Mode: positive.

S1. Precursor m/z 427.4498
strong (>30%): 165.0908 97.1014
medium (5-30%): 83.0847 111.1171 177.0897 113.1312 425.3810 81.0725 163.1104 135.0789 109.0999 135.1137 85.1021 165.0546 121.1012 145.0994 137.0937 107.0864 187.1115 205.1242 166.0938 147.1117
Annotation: Low-mass fragments fit 165.0908 C10H13O2+, 121.1012 C9H13+, 111.1171 C8H15+, 97.1014 C7H13+. Tentative formulas, best first: C28H59O2+, score 0.35. Retention time: 527 s.

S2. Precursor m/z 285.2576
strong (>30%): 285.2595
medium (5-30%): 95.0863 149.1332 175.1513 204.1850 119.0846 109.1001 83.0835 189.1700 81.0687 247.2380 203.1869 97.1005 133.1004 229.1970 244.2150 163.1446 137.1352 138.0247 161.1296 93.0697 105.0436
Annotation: Low-mass fragments fit 133.1004 C10H13+, 97.1005 C7H13+, 93.0697 C7H9+. Retention time: 526 s.

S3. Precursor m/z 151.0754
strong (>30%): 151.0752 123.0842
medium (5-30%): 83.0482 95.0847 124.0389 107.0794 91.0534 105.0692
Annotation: Ion C9H11O2+, likely [M+H]+ of C9H10O2; structure open. Retention time: 491 s.
Candidates for C9H10O2 [M+H]+, with the chance of each: 2-Ethyl-4-(2-furanyl)-2-propenal, CCC(C=O)=Cc1ccco1: 30%; 6a-methyl-3,6-dihydro-2H-pentalene-1,5-dione, CC12CC(=O)C=C1CCC2=O: 6%; bicyclo[2.2.1]hept-1-ene-2,3-dicarbaldehyde, O=CC1=C2CCC(C2)C1C=O: 4%; 2-(furan-3-ylmethylidene)butanal, CCC(C=O)=Cc1ccoc1: 4%; other: 56%
Fragment ions: 83.0482 C5H7O+ (C4H4O lost); 91.0534 C7H7+ (C2H4O2 lost); 95.0847 C7H11+ (C2O2 lost); 105.0692 C8H9+ (CH2O2 lost); 151.0752 C9H11O2+ (precursor)

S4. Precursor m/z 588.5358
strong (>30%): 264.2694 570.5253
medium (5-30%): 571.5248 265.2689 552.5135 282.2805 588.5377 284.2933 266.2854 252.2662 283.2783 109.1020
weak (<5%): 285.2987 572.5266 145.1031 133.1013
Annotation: Mass differences fit H2O to 570.5253, 2 H2O to 552.5135. Retention time: 511 s.

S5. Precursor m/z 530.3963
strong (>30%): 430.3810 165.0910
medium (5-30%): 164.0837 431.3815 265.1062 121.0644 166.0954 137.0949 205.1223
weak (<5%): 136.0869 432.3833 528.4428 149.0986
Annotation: Low-mass fragments fit 165.0910 C10H13O2+, 121.0644 C8H9O+. Retention time: 497 s.

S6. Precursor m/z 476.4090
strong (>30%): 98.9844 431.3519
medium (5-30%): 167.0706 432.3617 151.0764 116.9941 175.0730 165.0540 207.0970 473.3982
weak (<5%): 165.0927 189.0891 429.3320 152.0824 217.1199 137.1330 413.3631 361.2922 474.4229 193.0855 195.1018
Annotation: Mass differences fit C2H7N to 431.3519. Low-mass fragments fit 167.0706 C9H11O3+. Retention time: 495 s.

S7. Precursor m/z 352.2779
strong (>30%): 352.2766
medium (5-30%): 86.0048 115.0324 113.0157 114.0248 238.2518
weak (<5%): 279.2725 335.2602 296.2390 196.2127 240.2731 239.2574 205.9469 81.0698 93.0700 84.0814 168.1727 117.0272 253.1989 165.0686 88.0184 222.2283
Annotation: Low-mass fragments fit 93.0700 C7H9+, 81.0698 C6H9+. Retention time: 512 s.

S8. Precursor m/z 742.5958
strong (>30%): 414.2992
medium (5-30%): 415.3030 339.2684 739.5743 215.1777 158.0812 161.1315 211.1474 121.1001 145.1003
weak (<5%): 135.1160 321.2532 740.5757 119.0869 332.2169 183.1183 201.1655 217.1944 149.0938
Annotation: Best ion formula, uncertain: C46H80NO6+. Retention time: 539 s.
Candidates for C46H79NO6 [M+H]+, with the chance of each: CCCCCCCCC=CCCCCCCCCCC(=O)OC1CCC2(C)C(CCC3C2CC(O)C2(C)C(C(C)CCC(=O)NCC(=O)O)CCC32)C1: 19%; other: 81%
Fragment ions: 121.1001 C9H13+; 135.1160 C10H15+; 145.1003 C11H13+; 158.0812 C7H12NO3+; 161.1315 C12H17+; 211.1474 C16H19+; 339.2684 C24H35O+; 414.2992 C26H40NO3+

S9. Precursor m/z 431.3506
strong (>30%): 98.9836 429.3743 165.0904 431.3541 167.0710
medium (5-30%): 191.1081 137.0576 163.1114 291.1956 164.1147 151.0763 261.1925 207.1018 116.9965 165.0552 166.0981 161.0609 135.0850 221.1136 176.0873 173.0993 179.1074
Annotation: Best ion formula, uncertain: C28H47O3+. This scan alone may not settle the call. Retention time: 540 s.

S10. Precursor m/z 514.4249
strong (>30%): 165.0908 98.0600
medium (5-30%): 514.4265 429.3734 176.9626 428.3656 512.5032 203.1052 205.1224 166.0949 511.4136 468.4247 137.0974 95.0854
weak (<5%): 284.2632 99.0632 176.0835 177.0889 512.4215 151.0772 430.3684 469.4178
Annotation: Tentative formulas, best first: C33H56NO3+, score 0.79. Top candidate: [M+H]+ of C33H55NO3. Under C33H56NO3+: assigned ions: 429.3734 C29H49O2+, 205.1224 C13H17O2+, 165.0908 C10H13O2+, 98.0600 C5H8NO+, 95.0854 C7H11+. Retention time: 517 s.

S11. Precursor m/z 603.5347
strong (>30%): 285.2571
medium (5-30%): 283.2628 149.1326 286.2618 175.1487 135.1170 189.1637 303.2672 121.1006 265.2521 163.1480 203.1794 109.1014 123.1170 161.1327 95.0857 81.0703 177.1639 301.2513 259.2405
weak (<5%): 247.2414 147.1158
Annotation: Tentative formulas, best first: C39H71O4+, score 0.81. Top candidate: [M+H]+ of C39H70O4. Under C39H71O4+: assigned ions: 303.2672 C21H35O+, 301.2513 C21H33O+, 285.2571 C21H33+, 283.2628 C18H35O2+, 265.2521 C18H33O+, 247.2414 C18H31+, 203.1794 C15H23+, 189.1637 C14H21+, 177.1639 C13H21+, 175.1487 C13H19+, 163.1480 C12H19+, 161.1327 C12H17+, 149.1326 C11H17+, 135.1170 C10H15+, 123.1170 C9H15+, 121.1006 C9H13+, 109.1014 C8H13+, 95.0857 C7H11+, 81.0703 C6H9+. Retention time: 525 s.

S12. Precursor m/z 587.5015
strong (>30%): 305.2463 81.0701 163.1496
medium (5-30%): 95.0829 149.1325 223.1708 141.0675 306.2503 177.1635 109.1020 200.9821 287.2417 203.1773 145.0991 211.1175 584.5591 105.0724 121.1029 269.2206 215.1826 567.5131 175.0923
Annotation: Best ion formula, uncertain: C36H68NaO4+. Another ion of the same compound would help confirm this. Retention time: 547 s.
Fragment ions: 81.0701 C6H9+; 149.1325 C11H17+; 177.1635 C13H21+; 305.2463 C20H33O2+

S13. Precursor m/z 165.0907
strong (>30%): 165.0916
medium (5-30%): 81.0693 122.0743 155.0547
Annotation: Ion C10H13O2+, likely [M+H]+ of C10H12O2; structure open. Retention time: 489 s.

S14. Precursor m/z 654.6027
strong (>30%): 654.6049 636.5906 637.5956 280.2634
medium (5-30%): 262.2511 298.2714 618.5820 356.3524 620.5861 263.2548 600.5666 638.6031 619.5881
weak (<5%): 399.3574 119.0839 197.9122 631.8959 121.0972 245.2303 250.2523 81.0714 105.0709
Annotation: Probably Cer 40:1;O4, C40H79NO5, as [M+H]+. Retention time: 578 s.
Fragment ions: 250.2523 C17H32N+; 280.2634 C18H34NO+; 356.3524 C22H46NO2+; 618.5820 C40H76NO3+ (2 H2O lost); 636.5906 C40H78NO4+ (H2O lost); 654.6049 C40H80NO5+ (precursor)

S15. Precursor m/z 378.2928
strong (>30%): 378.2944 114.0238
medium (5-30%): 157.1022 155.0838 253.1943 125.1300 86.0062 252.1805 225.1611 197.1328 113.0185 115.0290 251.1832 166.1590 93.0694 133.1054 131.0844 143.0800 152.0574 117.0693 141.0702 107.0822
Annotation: Low-mass fragments fit 166.1590 C11H20N+, 141.0702 C11H9+, 117.0693 C9H9+, 93.0694 C7H9+. Retention time: 513 s.

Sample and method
Source: Homo sapiens
Mass spectrometer: maXis
Extract: 90% ethanol
Material: feces (swab extract)
Title: AMG 500 09202016
